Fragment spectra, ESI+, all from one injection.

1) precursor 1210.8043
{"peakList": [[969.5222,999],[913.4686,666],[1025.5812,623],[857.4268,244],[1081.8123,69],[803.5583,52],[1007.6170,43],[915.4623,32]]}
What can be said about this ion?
Ion formula probably C61H109N11NaO12+. A better scan would help confirm this. Elutes at 2081 s.

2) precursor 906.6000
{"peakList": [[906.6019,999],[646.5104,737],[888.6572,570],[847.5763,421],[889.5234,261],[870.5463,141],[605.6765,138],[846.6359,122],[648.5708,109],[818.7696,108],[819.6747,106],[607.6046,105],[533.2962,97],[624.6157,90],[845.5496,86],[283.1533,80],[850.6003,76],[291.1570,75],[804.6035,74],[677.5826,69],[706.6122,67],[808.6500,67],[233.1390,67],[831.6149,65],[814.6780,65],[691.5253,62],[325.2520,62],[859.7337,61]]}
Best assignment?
Ion formula probably C47H89NO13P+. Elutes at 2085 s.

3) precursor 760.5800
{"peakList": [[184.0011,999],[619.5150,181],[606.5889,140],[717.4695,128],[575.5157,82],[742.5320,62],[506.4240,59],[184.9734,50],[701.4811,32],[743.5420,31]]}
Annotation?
The ion is C42H83NO8P+. A better scan would help confirm this. Elutes at 2089 s.

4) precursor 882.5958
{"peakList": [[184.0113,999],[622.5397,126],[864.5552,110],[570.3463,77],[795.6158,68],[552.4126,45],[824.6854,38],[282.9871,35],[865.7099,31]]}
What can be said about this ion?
Ion formula probably C52H85NO8P+. A better scan would help confirm this. Confidence 0.72. Elutes at 2090 s.
Annotated peaks: 552.4126 C32H59NO4P+

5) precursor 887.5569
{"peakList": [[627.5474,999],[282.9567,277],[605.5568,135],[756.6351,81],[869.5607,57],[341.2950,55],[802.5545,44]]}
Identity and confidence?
The ion is C45H85NaO13P+. A better scan would help confirm this. Elutes at 2092 s.

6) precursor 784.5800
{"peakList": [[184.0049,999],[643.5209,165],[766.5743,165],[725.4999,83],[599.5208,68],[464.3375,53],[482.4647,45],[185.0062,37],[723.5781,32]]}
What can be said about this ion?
Ion formula probably C44H83NO8P+. A better scan would help confirm this. Some main peaks are unassigned, so the spectrum may be mixed. Elutes at 2095 s.

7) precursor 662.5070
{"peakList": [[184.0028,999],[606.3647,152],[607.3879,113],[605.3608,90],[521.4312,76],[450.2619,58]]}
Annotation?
Ion formula probably C36H73NO7P+. A better scan would help confirm this. Elutes at 2097 s.

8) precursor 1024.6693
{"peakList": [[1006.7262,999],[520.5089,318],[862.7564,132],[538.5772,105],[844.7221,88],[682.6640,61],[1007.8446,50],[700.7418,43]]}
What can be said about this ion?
Ion formula probably C52H98NO18+. Some main peaks are unassigned, so the spectrum may be mixed. Elutes at 2112 s.

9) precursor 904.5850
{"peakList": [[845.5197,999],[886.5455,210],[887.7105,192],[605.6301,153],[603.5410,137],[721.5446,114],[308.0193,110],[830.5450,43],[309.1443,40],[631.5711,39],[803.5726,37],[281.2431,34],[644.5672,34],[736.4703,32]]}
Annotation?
Ion formula probably C47H87NO13P+. A better scan would help confirm this. Elutes at 2120 s.

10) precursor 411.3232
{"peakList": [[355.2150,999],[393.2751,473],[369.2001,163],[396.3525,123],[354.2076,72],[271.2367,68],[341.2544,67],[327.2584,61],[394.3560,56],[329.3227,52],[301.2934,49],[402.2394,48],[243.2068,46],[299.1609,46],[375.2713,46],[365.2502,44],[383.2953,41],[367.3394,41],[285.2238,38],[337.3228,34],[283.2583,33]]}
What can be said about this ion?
Ion formula probably C28H43O2+. A better scan would help confirm this. Elutes at 2121 s.

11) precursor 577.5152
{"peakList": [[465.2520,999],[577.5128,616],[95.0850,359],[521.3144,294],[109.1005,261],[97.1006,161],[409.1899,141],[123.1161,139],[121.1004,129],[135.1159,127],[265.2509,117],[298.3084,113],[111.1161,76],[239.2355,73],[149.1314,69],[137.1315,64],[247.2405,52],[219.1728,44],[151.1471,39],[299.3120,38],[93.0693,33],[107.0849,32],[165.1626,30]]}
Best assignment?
Ion formula probably C37H69O4+. Elutes at 2125 s.

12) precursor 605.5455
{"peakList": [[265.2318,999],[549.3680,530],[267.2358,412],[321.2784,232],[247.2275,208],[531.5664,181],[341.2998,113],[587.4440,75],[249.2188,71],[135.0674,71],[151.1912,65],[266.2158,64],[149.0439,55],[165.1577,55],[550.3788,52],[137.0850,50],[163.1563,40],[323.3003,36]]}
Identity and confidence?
Ion formula probably C39H73O4+. A better scan would help confirm this. Elutes at 2139 s.

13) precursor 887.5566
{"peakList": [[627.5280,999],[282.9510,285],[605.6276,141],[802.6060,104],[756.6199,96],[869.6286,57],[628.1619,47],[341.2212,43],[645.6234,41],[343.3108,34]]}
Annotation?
Likely the lipid PI 38:4 (C47H83O13P, [M+H]+). Confidence 0.73. Elutes at 2151 s.
Annotated peaks: 627.5280 C41H71O4+; 341.2212 C19H34O3P+

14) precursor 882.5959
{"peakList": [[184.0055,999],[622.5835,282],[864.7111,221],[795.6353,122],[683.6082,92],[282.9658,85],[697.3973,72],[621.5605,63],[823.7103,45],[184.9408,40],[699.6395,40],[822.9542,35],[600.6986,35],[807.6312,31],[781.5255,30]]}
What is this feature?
Ion formula probably C52H85NO8P+. A better scan would help confirm this. Confidence 0.68. Elutes at 2168 s.
Annotated peaks: 683.6082 C49H79O+

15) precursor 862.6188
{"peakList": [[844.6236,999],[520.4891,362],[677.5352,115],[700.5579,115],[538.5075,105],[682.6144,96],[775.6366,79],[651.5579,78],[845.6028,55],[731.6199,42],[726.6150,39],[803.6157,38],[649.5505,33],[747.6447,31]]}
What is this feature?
Ion formula probably C46H88NO13+. A better scan would help confirm this. Some main peaks are unassigned, so the spectrum may be mixed. Elutes at 2172 s.

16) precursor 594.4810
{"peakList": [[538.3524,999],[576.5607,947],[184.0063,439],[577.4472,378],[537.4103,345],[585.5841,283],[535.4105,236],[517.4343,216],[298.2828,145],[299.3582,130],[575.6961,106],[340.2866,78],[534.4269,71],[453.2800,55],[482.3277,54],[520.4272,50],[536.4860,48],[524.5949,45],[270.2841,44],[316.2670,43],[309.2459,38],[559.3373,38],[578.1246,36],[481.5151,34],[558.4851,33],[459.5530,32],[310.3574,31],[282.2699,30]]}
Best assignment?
The ion is C32H69NO6P+. A better scan would help confirm this. Elutes at 2179 s.

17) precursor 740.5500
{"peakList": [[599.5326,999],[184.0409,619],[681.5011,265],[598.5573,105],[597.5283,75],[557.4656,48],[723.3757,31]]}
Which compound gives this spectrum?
Ion formula probably C42H79NO7P+. A better scan would help confirm this. Elutes at 2181 s.

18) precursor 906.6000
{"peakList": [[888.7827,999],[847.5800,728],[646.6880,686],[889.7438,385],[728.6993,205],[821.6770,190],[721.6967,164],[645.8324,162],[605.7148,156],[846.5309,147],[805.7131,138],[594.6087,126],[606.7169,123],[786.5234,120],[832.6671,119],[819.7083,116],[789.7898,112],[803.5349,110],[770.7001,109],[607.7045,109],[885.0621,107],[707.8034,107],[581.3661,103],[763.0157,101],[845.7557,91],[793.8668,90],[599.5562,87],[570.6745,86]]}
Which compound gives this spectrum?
Ion formula probably C47H89NO13P+. Some main peaks are unassigned, so the spectrum may be mixed. Elutes at 2183 s.

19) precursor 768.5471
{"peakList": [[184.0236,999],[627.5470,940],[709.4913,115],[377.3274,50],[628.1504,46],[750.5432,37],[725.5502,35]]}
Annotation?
Ion formula probably C43H79NO8P+. Confidence 0.71. Elutes at 2191 s.
Annotated peaks: 184.0236 C7H6NO5+

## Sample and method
Organism: Homo sapiens
Acquired on: LTQ Orbitrap Velos
Preparation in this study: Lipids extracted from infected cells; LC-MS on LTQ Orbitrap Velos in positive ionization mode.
Sample metadata: dose: MOI 5; treatment: icSARS-CoV delta ORF6 mutant infection; material: cells; strain: 2B4; method: lipidomics, positive ionization, LTQ Orbitrap Velos; time: 0 h post-infection
Study: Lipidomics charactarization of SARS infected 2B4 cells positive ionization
Tags: proteomics
